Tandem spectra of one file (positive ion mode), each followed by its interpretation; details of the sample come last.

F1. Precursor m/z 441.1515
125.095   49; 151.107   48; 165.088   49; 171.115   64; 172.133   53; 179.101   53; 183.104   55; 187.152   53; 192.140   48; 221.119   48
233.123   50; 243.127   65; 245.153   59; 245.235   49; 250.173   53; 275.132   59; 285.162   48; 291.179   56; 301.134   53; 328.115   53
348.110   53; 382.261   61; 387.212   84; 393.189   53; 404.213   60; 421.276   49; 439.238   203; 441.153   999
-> Tentative composition C22H26NaO8+. This scan alone may not settle the call. Eluted at 3.6 min.

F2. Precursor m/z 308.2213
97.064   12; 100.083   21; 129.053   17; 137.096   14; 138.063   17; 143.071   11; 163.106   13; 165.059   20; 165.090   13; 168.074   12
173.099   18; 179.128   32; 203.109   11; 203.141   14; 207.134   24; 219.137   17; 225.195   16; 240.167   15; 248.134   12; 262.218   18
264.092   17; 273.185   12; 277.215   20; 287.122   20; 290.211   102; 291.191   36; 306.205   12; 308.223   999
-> C18H30NO3+; most likely C18H29NO3 as [M+H]+. No structure assigned. Eluted at 3.7 min.

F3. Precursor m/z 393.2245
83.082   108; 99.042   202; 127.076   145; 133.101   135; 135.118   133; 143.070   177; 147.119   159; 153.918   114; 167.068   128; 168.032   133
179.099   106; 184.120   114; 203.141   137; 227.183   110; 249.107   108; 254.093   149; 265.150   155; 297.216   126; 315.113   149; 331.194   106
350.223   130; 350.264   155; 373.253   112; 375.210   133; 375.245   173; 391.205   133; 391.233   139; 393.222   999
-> Tentative composition C20H34NaO6+. Eluted at 3.7 min.

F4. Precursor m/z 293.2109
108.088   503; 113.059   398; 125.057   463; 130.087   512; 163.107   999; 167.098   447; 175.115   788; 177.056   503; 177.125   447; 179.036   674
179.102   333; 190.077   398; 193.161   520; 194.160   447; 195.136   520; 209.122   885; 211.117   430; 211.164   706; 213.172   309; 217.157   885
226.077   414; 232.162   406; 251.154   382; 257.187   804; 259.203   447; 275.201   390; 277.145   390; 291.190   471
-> Tentative composition C18H29O3+. Much of the strong signal is not assigned to this ion. Eluted at 3.8 min.

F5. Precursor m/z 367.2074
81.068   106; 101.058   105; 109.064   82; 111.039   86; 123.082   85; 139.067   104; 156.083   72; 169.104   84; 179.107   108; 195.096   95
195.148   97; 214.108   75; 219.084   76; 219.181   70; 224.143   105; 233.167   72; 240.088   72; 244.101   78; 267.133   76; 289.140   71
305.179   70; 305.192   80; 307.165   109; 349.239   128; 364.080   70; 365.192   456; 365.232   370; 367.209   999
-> Tentative composition C18H32NaO6+. This scan alone may not settle the call. Eluted at 3.8 min.

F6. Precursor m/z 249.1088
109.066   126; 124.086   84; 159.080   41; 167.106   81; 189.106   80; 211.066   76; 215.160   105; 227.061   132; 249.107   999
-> The ion is C12H18NaO4+. This scan alone may not settle the call. Eluted at 3.7 min.

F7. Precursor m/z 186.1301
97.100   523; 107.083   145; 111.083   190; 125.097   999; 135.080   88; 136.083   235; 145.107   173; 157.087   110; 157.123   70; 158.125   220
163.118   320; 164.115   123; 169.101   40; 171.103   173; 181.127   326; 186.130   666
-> Fragments with one fitting formula: 97.100 C7H13+. No formula scored well. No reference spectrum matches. Eluted at 3.9 min.

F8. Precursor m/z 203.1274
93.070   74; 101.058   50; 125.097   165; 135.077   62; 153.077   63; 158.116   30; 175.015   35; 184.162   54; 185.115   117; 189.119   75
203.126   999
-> [M+H]+ of C10H18O4; best candidate, uncertain: COC(=O)CCCCCCCC(=O)O. Eluted at 3.9 min.

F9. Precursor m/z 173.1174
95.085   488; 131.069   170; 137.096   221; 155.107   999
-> C9H17O3+; most likely C9H16O3 as [M+H]+. No structure assigned. (p = 0.89). Eluted at 3.8 min.
Peaks: 155.107 C9H15O2+ loss of H2O | 137.096 C9H13O+ loss of 2 H2O | 131.069 C6H11O3+ loss of C3H6 | 95.085 C7H11+ loss of C2H6O3

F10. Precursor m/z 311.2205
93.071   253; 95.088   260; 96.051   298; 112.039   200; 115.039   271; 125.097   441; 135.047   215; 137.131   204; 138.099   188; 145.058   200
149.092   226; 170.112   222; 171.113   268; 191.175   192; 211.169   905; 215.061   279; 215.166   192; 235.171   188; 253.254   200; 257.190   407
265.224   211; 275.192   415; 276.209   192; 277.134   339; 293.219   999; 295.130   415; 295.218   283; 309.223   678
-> Losses from the precursor: 3 H2O to 257.190. Fragments with one fitting formula: 115.039 C5H7O3+, 93.071 C7H9+. No formula scored well. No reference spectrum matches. Eluted at 3.7 min.

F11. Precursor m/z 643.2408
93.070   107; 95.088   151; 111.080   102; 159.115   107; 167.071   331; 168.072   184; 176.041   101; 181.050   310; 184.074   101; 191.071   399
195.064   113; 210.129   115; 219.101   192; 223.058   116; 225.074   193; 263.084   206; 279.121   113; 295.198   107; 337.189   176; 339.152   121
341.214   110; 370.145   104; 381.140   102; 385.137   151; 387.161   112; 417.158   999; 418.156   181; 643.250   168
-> Tentative composition C33H39O13+. This scan alone may not settle the call. (p = 0.88). Eluted at 4.0 min.
Peaks: 417.158 C15H29O13+ | 381.140 C15H25O11+ | 279.121 C15H19O5+ | 263.084 C21H11+ | 225.074 C11H13O5+ | 223.058 C11H11O5+ | 219.101 C13H15O3+ | 195.064 C10H11O4+ | 191.071 C11H11O3+ | 181.050 C9H9O4+ | 167.071 C9H11O3+ | 111.080 C7H11O+ | 93.070 C7H9+

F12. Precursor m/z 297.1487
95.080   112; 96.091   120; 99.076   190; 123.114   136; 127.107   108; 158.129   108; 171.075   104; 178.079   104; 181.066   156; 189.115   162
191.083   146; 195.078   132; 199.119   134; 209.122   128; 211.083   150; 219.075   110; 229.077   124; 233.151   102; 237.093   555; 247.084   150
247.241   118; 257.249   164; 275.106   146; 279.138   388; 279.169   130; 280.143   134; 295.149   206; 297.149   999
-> Tentative composition C19H21O3+. Much of the strong signal is not assigned to this ion. Eluted at 3.8 min.

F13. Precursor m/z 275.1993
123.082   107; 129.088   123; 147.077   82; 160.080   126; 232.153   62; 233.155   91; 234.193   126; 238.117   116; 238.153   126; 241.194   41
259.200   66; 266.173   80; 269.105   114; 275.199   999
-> The ion is C18H27O2+. This scan alone may not settle the call. Eluted at 4.0 min.

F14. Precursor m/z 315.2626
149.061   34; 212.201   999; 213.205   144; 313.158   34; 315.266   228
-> [M+H]+ of C17H34N2O3; best candidate, uncertain: 2-[3-(decanoylamino)propyl-dimethylazaniumyl]acetate, CCCCCCCCCC(=O)NCCC[N+](C)(C)CC(=O)[O-]. (p = 0.54). Eluted at 4.0 min.
Peaks: 315.266 C17H35N2O3+ (precursor) | 212.201 C13H26NO+
Chance of each structure for C17H34N2O3 [M+H]+: 2-[3-(decanoylamino)propyl-dimethylazaniumyl]acetate, CCCCCCCCCC(=O)NCCC[N+](C)(C)CC(=O)[O-] (0.54) | not listed (0.46)

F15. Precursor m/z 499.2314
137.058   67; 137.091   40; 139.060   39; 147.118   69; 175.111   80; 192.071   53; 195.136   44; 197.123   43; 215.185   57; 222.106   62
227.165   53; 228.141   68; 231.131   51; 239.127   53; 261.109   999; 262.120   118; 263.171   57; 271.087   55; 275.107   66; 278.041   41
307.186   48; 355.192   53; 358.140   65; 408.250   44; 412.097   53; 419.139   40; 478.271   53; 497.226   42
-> Tentative composition C26H36NaO8+. This scan alone may not settle the call. (p = 0.77). Eluted at 4.1 min.
Peaks: 307.186 C16H28NaO4+ | 275.107 C10H20NaO7+ | 239.127 C13H19O4+ | 227.165 C13H23O3+ | 195.136 C10H20NaO2+ | 175.111 C12H15O+

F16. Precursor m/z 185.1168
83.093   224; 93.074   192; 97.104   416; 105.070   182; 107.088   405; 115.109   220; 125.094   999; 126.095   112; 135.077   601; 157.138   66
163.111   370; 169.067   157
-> C10H17O3+; most likely C10H16O3 as [M+H]+. No structure assigned. Much of the strong signal is not assigned to this ion. Eluted at 3.9 min.

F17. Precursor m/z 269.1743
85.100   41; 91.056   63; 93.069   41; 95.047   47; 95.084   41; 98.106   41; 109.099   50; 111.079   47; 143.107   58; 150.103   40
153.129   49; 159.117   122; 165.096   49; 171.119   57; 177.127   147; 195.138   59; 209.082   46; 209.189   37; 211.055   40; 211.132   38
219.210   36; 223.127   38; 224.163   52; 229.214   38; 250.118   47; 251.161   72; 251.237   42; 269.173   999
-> C15H25O4+; most likely C15H24O4 as [M+H]+. No structure assigned. Eluted at 4.0 min.

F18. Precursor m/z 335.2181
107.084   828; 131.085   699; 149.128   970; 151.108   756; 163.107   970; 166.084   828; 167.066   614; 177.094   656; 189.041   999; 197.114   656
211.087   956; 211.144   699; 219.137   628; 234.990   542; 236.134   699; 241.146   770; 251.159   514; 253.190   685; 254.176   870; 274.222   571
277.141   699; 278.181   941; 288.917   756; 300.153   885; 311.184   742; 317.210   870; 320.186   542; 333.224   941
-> Tentative composition C20H31O4+. This scan alone may not settle the call. Much of the strong signal is not assigned to this ion. Eluted at 3.9 min.

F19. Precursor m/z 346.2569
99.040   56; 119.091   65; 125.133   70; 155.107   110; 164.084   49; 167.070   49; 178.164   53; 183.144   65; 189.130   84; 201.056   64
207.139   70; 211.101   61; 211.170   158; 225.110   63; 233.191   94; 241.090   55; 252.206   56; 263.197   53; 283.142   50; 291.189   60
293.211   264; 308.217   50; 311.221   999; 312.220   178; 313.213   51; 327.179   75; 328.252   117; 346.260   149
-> The ion is C18H36NO5+. This scan alone may not settle the call. (p = 0.95). Eluted at 3.8 min.
Peaks: 346.260 C18H36NO5+ (precursor) | 311.221 C18H31O4+ loss of H2O + NH3 | 293.211 C18H29O3+ loss of 2 H2O + NH3 | 211.170 C13H23O2+ | 167.070 C9H11O3+ | 155.107 C9H15O2+ | 125.133 C9H17+

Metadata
Organism or sample type: Homo sapiens
Acquired on: maXis
Preparation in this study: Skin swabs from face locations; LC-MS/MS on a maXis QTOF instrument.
Material: facial skin swab
Time: day 1, 24 hours after first use
Treatment: Colgate facial cleanser
Title: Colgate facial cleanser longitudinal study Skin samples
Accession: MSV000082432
